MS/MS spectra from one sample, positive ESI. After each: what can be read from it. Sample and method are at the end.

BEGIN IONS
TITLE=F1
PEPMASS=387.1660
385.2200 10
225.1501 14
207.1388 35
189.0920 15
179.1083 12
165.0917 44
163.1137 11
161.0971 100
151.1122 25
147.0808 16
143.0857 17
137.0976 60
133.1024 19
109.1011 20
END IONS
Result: Likely formula C18H26O9 ([M+H]+, ion C18H27O9+). Confidence 0.76. Elutes at 4.0 min.
Peak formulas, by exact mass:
- 225.1501 C13H21O3+
- 207.1388 C13H19O2+
- 189.0920 C12H13O2+
- 179.1083 C11H15O2+
- 165.0917 C10H13O2+
- 163.1137 C11H15O+
- 161.0971 C11H13O+
- 151.1122 C10H15O+
- 147.0808 C10H11O+
- 143.0857 C11H11+
- 137.0976 C9H13O+
- 133.1024 C10H13+
- 109.1011 C8H13+

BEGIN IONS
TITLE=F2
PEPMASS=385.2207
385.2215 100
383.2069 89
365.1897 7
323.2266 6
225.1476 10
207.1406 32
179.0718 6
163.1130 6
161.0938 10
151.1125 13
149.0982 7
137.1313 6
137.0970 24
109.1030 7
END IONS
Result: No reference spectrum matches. Ranked ion formulas (unconfirmed): C18H34NaO7+ 0.15. By mass alone: 149.0982 C10H13O+, 109.1030 C8H13+. Elutes at 4.0 min.

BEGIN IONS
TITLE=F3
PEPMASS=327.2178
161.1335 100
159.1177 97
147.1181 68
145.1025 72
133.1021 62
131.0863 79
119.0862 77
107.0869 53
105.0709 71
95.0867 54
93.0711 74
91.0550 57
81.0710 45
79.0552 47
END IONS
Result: Likely formula C18H30O5 ([M+H]+, ion C18H31O5+). Confidence 0.86. Elutes at 4.3 min.
Structure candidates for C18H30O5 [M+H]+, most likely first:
- 0.25 CC1C(O)C=C2CCCCC2C1CCC(O)CC(O)CC(=O)O
- 0.10 3,5-dihydroxy-12-(6-methyloxan-2-yl)dodeca-6,9-dienoic acid, CC1CCCC(CCC=CCC=CC(O)CC(O)CC(=O)O)O1
- 0.65 other
Peak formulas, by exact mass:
- 161.1335 C12H17+
- 159.1177 C12H15+
- 147.1181 C11H15+
- 145.1025 C11H13+
- 133.1021 C10H13+
- 131.0863 C10H11+
- 119.0862 C9H11+
- 107.0869 C8H11+
- 105.0709 C8H9+
- 95.0867 C7H11+
- 93.0711 C7H9+
- 91.0550 C7H7+
- 81.0710 C6H9+
- 79.0552 C6H7+

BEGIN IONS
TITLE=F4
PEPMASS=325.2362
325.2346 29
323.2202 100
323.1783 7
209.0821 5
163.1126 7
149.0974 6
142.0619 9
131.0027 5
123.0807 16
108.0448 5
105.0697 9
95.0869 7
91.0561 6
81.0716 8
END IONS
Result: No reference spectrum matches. No confident formula. By mass alone: 142.0619 C5H8N3O2+, 95.0869 C7H11+. Elutes at 4.8 min.

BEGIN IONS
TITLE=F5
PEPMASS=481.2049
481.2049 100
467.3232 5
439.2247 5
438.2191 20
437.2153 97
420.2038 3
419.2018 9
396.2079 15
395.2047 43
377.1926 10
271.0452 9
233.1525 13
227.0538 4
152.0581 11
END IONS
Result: Ion formula probably C22H34NaO10+. This scan alone may not settle the call. Elutes at 4.3 min.

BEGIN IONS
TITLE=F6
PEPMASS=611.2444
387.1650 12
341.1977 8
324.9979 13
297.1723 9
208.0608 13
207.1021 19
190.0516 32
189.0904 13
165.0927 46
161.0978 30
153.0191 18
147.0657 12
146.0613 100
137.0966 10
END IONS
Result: Likely formula C28H35NO13 ([M+NH4]+, ion C28H39N2O13+). Confidence 0.77. Elutes at 4.1 min.
Structure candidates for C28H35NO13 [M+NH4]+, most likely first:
- 0.41 CC(=CC=CCC(C)C(O)CC(=O)O)C(=O)OCC1OC(OC2(C(=O)O)CC(=O)Nc3ccccc32)C(O)C(O)C1O
- 0.59 other
Peak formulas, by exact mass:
- 387.1650 C13H27N2O11+
- 341.1977 C18H29O6+
- 297.1723 C16H25O5+
- 207.1021 C12H15O3+
- 190.0516 C10H8NO3+
- 165.0927 C10H13O2+
- 161.0978 C11H13O+
- 153.0191 C7H5O4+
- 146.0613 C9H8NO+
- 137.0966 C9H13O+

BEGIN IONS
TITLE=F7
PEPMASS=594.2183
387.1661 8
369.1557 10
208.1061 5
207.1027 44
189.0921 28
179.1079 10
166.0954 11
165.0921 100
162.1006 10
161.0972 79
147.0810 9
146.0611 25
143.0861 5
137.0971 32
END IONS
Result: Likely CC(=CC=CCC(C)C(O)CC(=O)O)C(=O)OCC1OC(OC2(C(=O)O)CC(=O)Nc3ccccc32)C(O)C(O)C1O or a close isomer (C28H35NO13, [M+H]+). Confidence 0.74. Elutes at 4.0 min.
Structure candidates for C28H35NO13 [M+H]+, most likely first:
- 0.74 CC(=CC=CCC(C)C(O)CC(=O)O)C(=O)OCC1OC(OC2(C(=O)O)CC(=O)Nc3ccccc32)C(O)C(O)C1O
- 0.26 other
Peak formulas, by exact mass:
- 387.1661 C18H27O9+
- 369.1557 C18H25O8+
- 207.1027 C12H15O3+
- 189.0921 C12H13O2+
- 179.1079 C11H15O2+
- 165.0921 C10H13O2+
- 161.0972 C11H13O+
- 147.0810 C10H11O+
- 146.0611 C9H8NO+
- 143.0861 C11H11+
- 137.0971 C9H13O+

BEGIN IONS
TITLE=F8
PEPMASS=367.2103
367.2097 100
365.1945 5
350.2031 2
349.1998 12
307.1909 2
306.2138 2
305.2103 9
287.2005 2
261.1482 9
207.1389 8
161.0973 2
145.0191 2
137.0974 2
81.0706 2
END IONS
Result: Ion formula probably C18H32NaO6+. Confidence 0.85. Elutes at 4.2 min.
Peak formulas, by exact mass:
- 367.2097 C18H32NaO6+ (precursor)
- 349.1998 C18H30NaO5+
- 307.1909 C16H28NaO4+
- 305.2103 C17H30NaO3+
- 287.2005 C17H28NaO2+
- 261.1482 C14H22NaO3+
- 207.1389 C13H19O2+
- 161.0973 C11H13O+
- 137.0974 C9H13O+
- 81.0706 C6H9+

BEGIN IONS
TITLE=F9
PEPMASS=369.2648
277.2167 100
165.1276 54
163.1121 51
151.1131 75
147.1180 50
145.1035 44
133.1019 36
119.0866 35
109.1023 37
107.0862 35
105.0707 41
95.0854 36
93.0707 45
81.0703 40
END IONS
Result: A weak lead: MG 18:3;O, C21H36O5, [M+H]+. Confidence 0.68. Elutes at 5.0 min.
Peak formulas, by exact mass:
- 277.2167 C18H29O2+
- 163.1121 C11H15O+
- 151.1131 C10H15O+
- 147.1180 C11H15+
- 133.1019 C10H13+
- 119.0866 C9H11+
- 109.1023 C8H13+
- 107.0862 C8H11+
- 105.0707 C8H9+
- 95.0854 C7H11+
- 93.0707 C7H9+
- 81.0703 C6H9+

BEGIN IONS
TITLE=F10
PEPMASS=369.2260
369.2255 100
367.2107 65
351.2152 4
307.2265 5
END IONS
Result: Ion formula probably C18H34NaO6+. Elutes at 4.5 min.

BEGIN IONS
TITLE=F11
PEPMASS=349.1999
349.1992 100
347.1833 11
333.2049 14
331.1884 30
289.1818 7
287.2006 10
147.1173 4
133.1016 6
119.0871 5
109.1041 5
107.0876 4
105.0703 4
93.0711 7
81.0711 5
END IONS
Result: Ion formula probably C18H30NaO5+. Elutes at 4.9 min.

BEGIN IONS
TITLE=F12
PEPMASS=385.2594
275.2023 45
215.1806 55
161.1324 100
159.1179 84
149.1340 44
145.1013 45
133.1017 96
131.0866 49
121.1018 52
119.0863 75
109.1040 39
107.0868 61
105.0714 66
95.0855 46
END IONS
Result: Ion formula probably C21H37O6+. Confidence 0.54. Elutes at 4.7 min.
Peak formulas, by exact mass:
- 275.2023 C18H27O2+
- 159.1179 C12H15+
- 149.1340 C11H17+
- 133.1017 C10H13+
- 131.0866 C10H11+
- 121.1018 C9H13+
- 119.0863 C9H11+
- 107.0868 C8H11+
- 105.0714 C8H9+
- 95.0855 C7H11+

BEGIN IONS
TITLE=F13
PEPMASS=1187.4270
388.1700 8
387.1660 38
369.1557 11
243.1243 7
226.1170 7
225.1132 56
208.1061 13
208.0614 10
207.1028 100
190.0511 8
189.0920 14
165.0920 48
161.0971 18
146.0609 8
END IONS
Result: Likely formula C28H35NO13 ([2M+H]+, ion C56H71N2O26+). This ion alone may not settle the call. Confidence 0.80. Elutes at 4.0 min.
Peak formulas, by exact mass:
- 243.1243 C12H19O5+
- 225.1132 C12H17O4+
- 208.0614 C10H10NO4+
- 207.1028 C12H15O3+
- 190.0511 C10H8NO3+
- 189.0920 C12H13O2+
- 165.0920 C10H13O2+
- 161.0971 C11H13O+
- 146.0609 C9H8NO+

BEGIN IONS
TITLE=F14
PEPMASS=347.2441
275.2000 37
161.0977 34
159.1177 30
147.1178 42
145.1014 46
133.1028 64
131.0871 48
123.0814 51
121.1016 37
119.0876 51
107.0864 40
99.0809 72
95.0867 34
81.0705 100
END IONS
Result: Likely formula C18H34O6 ([M+H]+, ion C18H35O6+). Confidence 0.86. Elutes at 4.3 min.
Peak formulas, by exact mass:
- 161.0977 C11H13O+
- 159.1177 C12H15+
- 147.1178 C11H15+
- 145.1014 C11H13+
- 133.1028 C10H13+
- 131.0871 C10H11+
- 121.1016 C9H13+
- 107.0864 C8H11+
- 99.0809 C6H11O+
- 95.0867 C7H11+
- 81.0705 C6H9+

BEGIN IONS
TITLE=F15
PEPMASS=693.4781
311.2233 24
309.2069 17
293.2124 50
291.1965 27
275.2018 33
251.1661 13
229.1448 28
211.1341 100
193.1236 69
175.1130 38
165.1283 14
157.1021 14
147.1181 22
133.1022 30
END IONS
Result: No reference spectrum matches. Ranked ion formulas (unconfirmed): C36H69O12+ 0.16; C43H65O7+ 0.11. By mass alone: 157.1021 C12H13+, 147.1181 C11H15+, 133.1022 C10H13+. Elutes at 4.5 min.

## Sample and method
Source given for the study: food metagenome
Instrument: maXis
Sample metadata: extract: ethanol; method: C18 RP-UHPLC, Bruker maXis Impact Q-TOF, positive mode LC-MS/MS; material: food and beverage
Project: Global Foodomics dataset 3500
